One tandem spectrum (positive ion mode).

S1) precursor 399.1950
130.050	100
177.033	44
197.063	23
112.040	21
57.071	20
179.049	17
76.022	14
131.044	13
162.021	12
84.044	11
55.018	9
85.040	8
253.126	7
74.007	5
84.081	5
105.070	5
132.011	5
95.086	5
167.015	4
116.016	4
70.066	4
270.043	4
Small ions: 130.050 C5H8NO3+, 112.040 C5H6NO2+, 85.040 C3H5N2O+, 84.081 C5H10N+, 84.044 C4H6NO+, 57.071 C4H9+, 55.018 C3H3O+.

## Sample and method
Organism listed for the study: Rattus norvegicus
Acquired on: Thermo Q Exactive HF-X Orbitrap
Preparation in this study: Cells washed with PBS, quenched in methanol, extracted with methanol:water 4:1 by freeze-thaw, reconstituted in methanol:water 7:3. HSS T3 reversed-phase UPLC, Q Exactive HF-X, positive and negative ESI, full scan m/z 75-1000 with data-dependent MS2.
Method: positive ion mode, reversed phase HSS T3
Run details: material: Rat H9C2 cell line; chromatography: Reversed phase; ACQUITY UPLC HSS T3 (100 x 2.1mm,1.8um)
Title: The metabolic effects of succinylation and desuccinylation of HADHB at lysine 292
